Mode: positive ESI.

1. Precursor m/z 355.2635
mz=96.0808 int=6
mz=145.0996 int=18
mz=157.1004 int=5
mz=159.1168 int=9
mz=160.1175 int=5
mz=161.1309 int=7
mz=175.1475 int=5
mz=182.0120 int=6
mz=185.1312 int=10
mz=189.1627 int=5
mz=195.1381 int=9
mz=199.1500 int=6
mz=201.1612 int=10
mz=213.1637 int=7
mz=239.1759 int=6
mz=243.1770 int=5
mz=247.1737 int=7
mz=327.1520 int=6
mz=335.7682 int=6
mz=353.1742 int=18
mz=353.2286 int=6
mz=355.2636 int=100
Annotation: The ion is C24H35O2+. A better scan would help confirm this. tR 278 s.

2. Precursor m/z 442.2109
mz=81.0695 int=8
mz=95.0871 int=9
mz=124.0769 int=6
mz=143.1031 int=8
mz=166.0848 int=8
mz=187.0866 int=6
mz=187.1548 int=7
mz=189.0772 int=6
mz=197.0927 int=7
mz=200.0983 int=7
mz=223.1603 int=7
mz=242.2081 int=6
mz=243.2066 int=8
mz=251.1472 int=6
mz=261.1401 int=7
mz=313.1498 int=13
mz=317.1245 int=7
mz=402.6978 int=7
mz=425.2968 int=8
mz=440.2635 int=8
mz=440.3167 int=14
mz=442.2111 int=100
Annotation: Best ion formula, uncertain: C25H29N3NaO3+. Another ion of the same compound would help confirm this. tR 270 s.

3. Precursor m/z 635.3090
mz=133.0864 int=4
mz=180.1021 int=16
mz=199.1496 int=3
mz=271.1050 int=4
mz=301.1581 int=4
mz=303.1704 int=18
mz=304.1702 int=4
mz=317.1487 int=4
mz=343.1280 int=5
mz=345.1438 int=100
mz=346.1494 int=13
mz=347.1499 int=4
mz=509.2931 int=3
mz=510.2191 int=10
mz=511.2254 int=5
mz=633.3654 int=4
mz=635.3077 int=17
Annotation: Likely formula C34H42N4O8 ([M+H]+, ion C34H43N4O8+). Likely class: Tetrapyrroles and derivatives. tR 270 s.
Peaks: 180.1021: C10H14NO2+; 301.1581: C22H21O+; 303.1704: C17H23N2O3+; 317.1487: C17H21N2O4+; 343.1280: C18H19N2O5+; 345.1438: C18H21N2O5+; 635.3077: C34H43N4O8+ (precursor)

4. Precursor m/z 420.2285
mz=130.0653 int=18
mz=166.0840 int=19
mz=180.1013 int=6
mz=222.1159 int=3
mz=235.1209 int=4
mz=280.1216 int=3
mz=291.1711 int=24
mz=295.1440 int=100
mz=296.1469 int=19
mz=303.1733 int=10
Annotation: Best ion formula, uncertain: C25H30N3O3+. tR 270 s.
Peaks: 130.0653: C9H8N+; 180.1013: C10H14NO2+; 291.1711: C16H23N2O3+; 295.1440: C18H19N2O2+; 303.1733: C22H23O+

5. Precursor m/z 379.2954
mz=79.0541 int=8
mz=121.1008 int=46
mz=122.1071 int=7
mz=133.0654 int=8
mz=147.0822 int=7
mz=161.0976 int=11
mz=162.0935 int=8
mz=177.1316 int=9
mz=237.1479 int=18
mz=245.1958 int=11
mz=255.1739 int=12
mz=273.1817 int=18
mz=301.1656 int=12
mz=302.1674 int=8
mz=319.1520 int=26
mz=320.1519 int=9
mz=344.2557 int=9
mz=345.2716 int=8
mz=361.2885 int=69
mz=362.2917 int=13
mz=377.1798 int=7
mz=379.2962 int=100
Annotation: Best ion formula, uncertain: C22H39N2O3+. tR 275 s.

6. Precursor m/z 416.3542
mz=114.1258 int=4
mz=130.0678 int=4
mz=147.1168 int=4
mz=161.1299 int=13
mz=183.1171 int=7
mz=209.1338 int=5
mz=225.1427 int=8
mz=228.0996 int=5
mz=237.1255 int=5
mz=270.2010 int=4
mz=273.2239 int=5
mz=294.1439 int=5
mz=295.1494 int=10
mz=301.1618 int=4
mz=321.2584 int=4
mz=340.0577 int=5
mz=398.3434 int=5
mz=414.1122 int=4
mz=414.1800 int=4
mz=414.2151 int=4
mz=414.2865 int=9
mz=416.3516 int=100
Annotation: Precursor loses H2O to 398.3434. Low-mass fragments fit 147.1168 C11H15+. tR 274 s.

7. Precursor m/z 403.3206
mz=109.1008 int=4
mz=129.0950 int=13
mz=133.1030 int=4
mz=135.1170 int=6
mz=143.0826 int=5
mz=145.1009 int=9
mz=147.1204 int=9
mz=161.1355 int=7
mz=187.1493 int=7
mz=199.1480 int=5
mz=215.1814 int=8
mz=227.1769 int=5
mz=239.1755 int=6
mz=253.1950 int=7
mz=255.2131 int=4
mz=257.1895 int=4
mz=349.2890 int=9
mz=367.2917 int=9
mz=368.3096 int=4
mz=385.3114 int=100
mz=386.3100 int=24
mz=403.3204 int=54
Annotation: The ion is C26H43O3+. A better scan would help confirm this. tR 273 s.

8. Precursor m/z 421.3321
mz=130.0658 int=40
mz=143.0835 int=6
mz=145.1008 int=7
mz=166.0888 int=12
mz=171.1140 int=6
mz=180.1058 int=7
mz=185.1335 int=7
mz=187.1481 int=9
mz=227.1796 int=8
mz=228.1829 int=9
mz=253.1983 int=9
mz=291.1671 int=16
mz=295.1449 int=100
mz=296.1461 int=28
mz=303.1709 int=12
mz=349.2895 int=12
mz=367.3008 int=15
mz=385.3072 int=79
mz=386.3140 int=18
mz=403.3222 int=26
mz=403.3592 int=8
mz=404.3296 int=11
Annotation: Best ion formula, uncertain: C26H45O4+. Some main peaks are unassigned, so the spectrum may be mixed. tR 273 s.

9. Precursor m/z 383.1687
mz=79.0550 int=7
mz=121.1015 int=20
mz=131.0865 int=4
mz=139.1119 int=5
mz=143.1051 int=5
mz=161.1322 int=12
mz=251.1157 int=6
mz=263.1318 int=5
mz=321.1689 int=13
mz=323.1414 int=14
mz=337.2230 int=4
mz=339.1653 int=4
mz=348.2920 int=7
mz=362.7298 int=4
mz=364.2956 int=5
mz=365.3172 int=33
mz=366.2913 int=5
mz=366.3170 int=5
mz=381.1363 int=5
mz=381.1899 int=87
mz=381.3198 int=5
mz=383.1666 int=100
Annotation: Best ion formula, uncertain: C17H28NaO8+. A better scan would help confirm this. tR 278 s.

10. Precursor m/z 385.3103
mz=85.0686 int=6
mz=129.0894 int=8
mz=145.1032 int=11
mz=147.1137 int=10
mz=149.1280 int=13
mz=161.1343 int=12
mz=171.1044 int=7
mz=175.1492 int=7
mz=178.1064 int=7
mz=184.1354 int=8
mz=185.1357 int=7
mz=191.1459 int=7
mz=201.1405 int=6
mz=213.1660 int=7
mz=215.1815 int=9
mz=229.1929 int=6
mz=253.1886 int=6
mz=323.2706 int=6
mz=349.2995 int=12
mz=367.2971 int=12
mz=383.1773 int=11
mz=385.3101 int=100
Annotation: Best ion formula, uncertain: C26H41O2+. A better scan would help confirm this. tR 273 s.

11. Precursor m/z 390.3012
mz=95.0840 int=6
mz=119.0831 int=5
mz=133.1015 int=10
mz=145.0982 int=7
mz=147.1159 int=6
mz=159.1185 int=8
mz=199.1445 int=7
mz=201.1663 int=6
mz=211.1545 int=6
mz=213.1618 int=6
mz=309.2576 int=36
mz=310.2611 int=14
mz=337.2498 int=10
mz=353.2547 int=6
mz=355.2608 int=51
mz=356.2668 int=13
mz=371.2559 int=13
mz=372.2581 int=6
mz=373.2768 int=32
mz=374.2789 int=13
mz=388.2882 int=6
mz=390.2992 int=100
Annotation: Best ion formula, uncertain: C24H40NO3+. A better scan would help confirm this. tR 275 s.

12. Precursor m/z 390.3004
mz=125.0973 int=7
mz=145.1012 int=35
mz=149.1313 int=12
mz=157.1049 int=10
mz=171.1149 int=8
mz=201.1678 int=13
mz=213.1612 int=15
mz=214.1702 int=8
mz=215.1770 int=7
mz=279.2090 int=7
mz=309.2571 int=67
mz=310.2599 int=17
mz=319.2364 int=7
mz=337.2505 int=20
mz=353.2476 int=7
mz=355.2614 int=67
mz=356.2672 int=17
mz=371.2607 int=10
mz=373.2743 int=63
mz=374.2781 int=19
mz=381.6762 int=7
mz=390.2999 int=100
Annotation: Best ion formula, uncertain: C24H40NO3+. A better scan would help confirm this. tR 274 s.
Peaks: 145.1012: C11H13+; 149.1313: C11H17+; 309.2571: C23H33+; 355.2614: C24H35O2+; 373.2743: C24H37O3+; 390.2999: C24H40NO3+ (precursor)

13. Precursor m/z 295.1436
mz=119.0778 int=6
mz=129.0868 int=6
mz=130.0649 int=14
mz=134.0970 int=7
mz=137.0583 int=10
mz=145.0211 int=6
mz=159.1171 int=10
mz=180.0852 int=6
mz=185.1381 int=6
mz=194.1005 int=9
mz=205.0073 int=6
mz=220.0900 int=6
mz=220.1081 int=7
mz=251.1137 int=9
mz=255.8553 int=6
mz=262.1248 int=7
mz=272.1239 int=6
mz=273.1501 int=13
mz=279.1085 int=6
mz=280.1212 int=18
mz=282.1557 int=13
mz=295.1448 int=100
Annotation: Best ion formula, uncertain: C18H19N2O2+. tR 270 s.

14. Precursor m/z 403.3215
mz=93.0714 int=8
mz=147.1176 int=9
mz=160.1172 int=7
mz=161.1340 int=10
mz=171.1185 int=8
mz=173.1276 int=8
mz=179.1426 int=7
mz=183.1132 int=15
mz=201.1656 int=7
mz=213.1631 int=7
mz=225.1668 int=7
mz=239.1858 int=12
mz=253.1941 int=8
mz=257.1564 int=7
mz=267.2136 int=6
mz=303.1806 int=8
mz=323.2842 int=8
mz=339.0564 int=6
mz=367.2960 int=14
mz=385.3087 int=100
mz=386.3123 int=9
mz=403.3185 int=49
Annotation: Likely formula C26H42O3 ([M+H]+, ion C26H43O3+). A better scan would help confirm this. tR 272 s.
Peaks: 147.1176: C11H15+; 179.1426: C12H19O+; 213.1631: C16H21+; 385.3087: C26H41O2+; 403.3185: C26H43O3+ (precursor)

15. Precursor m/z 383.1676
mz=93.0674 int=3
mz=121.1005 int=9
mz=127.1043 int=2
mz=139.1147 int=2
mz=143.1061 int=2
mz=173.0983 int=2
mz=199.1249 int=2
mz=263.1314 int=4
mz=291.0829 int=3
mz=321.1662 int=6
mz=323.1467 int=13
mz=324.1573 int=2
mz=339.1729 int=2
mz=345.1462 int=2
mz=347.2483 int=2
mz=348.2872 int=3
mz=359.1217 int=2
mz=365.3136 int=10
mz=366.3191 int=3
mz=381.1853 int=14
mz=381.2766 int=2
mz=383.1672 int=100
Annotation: Best ion formula, uncertain: C17H28NaO8+. tR 277 s.

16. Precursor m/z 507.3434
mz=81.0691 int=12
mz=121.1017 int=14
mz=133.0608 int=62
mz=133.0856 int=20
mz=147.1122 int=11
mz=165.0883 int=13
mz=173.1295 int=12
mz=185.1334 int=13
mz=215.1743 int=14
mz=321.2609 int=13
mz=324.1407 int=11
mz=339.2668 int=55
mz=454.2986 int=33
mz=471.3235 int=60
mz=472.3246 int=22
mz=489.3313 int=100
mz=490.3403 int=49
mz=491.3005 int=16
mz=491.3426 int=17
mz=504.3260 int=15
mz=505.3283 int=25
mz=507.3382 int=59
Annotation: Precursor loses H2O to 489.3313, 2 H2O to 471.3235. Low-mass fragments fit 147.1122 C6H15N2O2+, 133.0856 C6H13O3+, 121.1017 C9H13+. Commonly read as 133.0856 (polyethylene glycol unit), though other structures fit. tR 271 s.

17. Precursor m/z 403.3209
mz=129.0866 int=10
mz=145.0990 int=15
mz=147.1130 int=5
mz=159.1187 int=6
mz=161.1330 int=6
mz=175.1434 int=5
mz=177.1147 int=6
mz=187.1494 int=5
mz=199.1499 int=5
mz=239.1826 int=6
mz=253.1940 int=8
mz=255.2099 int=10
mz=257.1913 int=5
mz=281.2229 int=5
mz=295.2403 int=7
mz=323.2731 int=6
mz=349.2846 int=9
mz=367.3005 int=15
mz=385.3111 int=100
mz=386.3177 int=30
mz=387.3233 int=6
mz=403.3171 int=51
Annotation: Precursor loses H2O to 385.3111, 2 H2O to 367.3005. Ranked ion formulas (unconfirmed): C26H43O3+ 0.96. If C26H43O3+: fragment formulas: 385.3111 C26H41O2+, 367.3005 C26H39O+, 323.2731 C24H35+, 255.2099 C19H27+, 161.1330 C12H17+. tR 273 s.

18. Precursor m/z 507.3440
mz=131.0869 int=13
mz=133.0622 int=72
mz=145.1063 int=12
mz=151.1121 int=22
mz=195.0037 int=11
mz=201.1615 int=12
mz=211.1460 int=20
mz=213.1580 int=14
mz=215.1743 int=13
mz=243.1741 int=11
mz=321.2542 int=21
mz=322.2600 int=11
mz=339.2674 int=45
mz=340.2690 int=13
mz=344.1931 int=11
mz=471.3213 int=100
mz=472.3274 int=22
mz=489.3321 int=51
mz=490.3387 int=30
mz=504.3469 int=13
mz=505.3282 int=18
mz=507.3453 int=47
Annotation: Best ion formula, uncertain: C28H47N2O6+. Likely class: Steroids and steroid derivatives. tR 270 s.
Peaks: 151.1121: C10H15O+; 215.1743: C11H23N2O2+; 243.1741: C17H23O+; 321.2542: C19H33N2O2+; 339.2674: C24H35O+; 344.1931: C16H28N2O6+•; 471.3213: C28H43N2O4+; 489.3321: C28H45N2O5+; 490.3387: C28H46N2O5+•; 507.3453: C28H47N2O6+ (precursor)

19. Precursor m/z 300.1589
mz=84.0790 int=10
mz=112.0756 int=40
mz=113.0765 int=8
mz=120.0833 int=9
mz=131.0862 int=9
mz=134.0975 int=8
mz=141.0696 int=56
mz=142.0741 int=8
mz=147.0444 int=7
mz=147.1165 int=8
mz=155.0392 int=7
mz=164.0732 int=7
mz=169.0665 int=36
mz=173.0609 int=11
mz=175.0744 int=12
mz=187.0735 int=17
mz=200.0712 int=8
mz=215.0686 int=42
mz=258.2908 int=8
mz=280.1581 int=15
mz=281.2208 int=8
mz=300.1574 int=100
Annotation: Likely formula C18H21NO3 ([M+H]+, ion C18H22NO3+). tR 271 s.

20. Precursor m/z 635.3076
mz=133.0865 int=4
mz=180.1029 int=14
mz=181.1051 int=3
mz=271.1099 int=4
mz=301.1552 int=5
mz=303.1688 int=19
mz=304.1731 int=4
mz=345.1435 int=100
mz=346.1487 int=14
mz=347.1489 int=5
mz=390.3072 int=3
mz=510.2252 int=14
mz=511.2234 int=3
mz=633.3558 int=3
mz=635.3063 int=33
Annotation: Likely formula C34H42N4O8 ([M+H]+, ion C34H43N4O8+). Likely class: Tetrapyrroles and derivatives. tR 271 s.
Peaks: 301.1552: C17H21N2O3+; 303.1688: C17H23N2O3+; 345.1435: C18H21N2O5+; 510.2252: C32H32NO5+; 635.3063: C34H43N4O8+ (precursor)

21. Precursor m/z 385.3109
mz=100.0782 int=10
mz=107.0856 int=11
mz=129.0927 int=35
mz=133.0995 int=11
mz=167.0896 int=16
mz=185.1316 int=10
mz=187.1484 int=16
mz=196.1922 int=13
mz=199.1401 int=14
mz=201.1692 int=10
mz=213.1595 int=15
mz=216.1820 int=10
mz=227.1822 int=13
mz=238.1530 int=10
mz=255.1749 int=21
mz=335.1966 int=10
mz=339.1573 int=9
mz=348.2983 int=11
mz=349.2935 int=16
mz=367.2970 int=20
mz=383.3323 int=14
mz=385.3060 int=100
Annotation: Low-mass fragments fit 107.0856 C8H11+. tR 272 s.

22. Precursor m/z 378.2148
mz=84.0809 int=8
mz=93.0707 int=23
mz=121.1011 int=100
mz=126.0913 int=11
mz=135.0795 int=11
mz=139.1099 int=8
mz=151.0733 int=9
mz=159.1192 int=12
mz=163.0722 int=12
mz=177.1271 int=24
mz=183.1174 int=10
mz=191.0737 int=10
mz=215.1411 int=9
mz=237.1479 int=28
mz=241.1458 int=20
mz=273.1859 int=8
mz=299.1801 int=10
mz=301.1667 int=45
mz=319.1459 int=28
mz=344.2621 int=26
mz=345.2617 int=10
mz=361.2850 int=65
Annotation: Low-mass fragments fit 126.0913 C7H12NO+, 121.1011 C9H13+, 84.0809 C5H10N+. tR 276 s.

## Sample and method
Organism or sample type: Homo sapiens
Instrument: maXis
Study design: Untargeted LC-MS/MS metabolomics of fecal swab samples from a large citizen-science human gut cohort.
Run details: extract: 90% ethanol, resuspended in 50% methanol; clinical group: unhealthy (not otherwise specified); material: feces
Project: AmericanGut3K dataset
Repository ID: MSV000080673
